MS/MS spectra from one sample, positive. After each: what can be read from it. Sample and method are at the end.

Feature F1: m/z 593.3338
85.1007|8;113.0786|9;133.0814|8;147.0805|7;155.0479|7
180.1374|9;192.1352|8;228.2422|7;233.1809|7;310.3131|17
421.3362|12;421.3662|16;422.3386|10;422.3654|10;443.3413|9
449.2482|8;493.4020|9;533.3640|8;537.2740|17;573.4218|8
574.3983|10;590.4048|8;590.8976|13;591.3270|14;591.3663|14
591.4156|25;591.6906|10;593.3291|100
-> By mass alone: 85.1007 C6H13+. Elutes at 7.8 min.

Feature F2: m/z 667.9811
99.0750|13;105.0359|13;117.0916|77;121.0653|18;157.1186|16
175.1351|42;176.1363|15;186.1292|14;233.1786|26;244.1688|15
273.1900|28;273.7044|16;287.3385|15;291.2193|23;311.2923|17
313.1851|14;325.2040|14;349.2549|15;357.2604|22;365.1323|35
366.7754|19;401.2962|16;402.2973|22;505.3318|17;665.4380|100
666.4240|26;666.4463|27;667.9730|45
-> By mass alone: 121.0653 C8H9O+, 117.0916 C6H13O2+. Elutes at 7.8 min.

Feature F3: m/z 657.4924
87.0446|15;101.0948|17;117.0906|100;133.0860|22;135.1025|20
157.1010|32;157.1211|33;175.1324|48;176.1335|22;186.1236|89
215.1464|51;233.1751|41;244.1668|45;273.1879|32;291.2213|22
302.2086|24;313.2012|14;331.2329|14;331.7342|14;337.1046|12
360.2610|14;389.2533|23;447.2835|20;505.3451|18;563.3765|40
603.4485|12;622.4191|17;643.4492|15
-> By mass alone: 157.1010 C12H13+, 133.0860 C6H13O3+, 87.0446 C4H7O2+. Commonly read as 133.0860 (polyethylene glycol unit), though other structures fit. Elutes at 7.8 min.

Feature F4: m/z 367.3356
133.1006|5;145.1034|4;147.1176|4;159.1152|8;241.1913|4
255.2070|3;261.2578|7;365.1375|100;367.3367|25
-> Composition C27H43+; not identified further. This scan alone may not settle the call. Some main peaks are unassigned, so the spectrum may be mixed. Elutes at 7.8 min.

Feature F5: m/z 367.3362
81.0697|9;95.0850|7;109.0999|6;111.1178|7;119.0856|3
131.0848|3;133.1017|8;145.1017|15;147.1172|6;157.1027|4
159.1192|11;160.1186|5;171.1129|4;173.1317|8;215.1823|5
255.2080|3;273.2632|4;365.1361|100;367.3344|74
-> Best ion formula, uncertain: C27H43+. Elutes at 7.9 min.

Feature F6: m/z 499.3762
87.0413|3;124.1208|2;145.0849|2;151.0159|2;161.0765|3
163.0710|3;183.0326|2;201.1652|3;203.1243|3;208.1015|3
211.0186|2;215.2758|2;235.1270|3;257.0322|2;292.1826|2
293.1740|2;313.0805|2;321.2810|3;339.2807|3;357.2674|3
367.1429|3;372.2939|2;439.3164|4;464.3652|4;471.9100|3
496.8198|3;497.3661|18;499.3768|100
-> Best ion formula, uncertain: C32H51O4+. This scan alone may not settle the call. Elutes at 7.9 min.

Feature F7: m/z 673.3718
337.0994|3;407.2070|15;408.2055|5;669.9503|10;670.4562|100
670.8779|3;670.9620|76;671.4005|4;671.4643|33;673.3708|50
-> Best ion formula, uncertain: C39H54NaO8+. This ion alone may not settle the call. Some main peaks are unassigned, so the spectrum may be mixed. Elutes at 7.9 min.

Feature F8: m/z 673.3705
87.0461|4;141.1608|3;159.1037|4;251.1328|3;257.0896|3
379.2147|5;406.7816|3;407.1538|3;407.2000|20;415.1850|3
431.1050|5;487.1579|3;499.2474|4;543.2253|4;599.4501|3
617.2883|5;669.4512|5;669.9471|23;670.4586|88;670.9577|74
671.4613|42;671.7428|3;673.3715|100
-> Best ion formula, uncertain: C39H54NaO8+. This ion alone may not settle the call. Some main peaks are unassigned, so the spectrum may be mixed. Elutes at 7.9 min.

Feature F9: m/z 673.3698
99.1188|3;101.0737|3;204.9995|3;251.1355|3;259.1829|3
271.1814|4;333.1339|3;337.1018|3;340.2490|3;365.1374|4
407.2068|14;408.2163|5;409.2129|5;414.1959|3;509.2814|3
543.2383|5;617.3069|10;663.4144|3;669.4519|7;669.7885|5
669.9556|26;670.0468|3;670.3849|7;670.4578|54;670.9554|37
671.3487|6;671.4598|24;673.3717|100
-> Best ion formula, uncertain: C39H54NaO8+. This ion alone may not settle the call. Some main peaks are unassigned, so the spectrum may be mixed. Elutes at 7.9 min.

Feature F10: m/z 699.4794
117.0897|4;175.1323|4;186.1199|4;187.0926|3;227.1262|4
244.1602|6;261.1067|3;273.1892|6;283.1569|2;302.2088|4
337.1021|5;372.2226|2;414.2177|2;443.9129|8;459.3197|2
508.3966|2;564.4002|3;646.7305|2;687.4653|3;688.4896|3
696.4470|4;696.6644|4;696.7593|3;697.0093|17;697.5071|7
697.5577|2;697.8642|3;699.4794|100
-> Best ion formula, uncertain: C40H68NaO8+. This ion alone may not settle the call. Elutes at 8.0 min.

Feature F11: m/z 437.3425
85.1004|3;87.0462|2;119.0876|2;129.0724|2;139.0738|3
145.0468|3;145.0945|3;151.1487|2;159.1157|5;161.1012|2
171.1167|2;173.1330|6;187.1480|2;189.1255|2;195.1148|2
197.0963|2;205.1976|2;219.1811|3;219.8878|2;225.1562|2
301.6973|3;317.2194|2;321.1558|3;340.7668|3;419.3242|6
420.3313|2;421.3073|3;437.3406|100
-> Best ion formula, uncertain: C30H45O2+. Elutes at 8.0 min.

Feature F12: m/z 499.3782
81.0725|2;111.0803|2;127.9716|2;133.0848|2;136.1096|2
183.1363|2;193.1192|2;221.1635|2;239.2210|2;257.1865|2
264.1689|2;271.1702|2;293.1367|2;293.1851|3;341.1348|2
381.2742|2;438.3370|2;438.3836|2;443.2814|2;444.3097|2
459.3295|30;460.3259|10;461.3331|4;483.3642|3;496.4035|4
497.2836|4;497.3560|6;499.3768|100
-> Best ion formula, uncertain: C32H51O4+. This scan alone may not settle the call. Elutes at 8.0 min.

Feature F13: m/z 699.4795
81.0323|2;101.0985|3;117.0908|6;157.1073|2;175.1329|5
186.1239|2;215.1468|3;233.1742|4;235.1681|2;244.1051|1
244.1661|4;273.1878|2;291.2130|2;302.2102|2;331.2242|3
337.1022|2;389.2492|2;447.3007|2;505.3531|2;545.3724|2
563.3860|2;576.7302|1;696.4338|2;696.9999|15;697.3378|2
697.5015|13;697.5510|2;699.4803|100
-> Best ion formula, uncertain: C40H68NaO8+. This ion alone may not settle the call. Elutes at 8.0 min.

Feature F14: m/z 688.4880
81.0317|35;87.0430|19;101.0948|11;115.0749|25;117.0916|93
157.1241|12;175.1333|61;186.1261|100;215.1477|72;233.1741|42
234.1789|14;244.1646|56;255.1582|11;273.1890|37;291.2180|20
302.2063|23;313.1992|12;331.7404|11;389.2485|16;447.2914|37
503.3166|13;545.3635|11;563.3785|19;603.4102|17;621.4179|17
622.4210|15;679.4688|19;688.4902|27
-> By mass alone: 117.0916 C6H13O2+, 87.0430 C4H7O2+. Elutes at 8.0 min.

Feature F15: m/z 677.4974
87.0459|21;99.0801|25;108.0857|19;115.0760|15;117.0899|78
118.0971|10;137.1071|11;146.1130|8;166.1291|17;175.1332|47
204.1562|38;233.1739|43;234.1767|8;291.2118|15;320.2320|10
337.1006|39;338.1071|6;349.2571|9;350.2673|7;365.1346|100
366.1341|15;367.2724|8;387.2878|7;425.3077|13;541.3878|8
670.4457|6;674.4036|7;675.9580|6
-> Best ion formula, uncertain: C40H69O8+. This scan alone may not settle the call. Elutes at 8.0 min.

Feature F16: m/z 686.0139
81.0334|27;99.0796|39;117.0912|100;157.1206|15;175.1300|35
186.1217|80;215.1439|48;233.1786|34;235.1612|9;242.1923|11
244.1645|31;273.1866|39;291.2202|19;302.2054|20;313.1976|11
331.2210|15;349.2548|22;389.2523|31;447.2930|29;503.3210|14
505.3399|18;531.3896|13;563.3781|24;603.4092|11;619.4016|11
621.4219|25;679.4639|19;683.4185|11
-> By mass alone: 117.0912 C6H13O2+. Elutes at 8.0 min.

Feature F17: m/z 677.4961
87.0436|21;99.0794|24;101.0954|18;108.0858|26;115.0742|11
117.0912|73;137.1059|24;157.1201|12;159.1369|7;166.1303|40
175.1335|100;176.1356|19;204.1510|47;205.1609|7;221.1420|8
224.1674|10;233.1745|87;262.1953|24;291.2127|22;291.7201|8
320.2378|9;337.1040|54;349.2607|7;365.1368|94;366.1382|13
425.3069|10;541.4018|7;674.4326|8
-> Best ion formula, uncertain: C40H69O8+. This scan alone may not settle the call. Elutes at 8.0 min.
Annotated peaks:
- 87.0436 = C4H7O2+
- 99.0794 = C6H11O+
- 101.0954 = C6H13O+
- 117.0912 = C6H13O2+
- 159.1369 = C9H19O2+
- 175.1335 = C9H19O3+
- 204.1510 = C14H20O+•
- 233.1745 = C12H25O4+

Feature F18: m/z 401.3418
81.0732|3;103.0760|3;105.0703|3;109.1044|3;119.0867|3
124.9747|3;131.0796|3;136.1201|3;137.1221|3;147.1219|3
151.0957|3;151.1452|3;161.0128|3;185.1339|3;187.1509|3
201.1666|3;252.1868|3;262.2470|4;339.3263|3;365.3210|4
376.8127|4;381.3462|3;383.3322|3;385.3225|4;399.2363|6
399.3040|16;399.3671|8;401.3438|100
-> Precursor loses H2O to 383.3322, 2 H2O to 365.3210. By mass alone: 105.0703 C8H9+, 103.0760 C5H11O2+. Elutes at 8.1 min.

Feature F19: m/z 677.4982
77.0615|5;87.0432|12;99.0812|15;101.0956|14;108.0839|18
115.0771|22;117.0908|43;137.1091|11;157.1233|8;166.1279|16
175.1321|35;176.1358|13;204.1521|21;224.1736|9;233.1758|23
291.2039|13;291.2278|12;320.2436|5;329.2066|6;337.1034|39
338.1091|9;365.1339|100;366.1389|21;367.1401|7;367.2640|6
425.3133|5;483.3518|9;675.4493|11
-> Best ion formula, uncertain: C40H69O8+. This scan alone may not settle the call. Elutes at 8.1 min.

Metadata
Sample origin: Homo sapiens
MS platform: maXis
Material: feces
Dataset: Danone fermentation study
Keywords: fecal, fermentation, fermented foods
Repository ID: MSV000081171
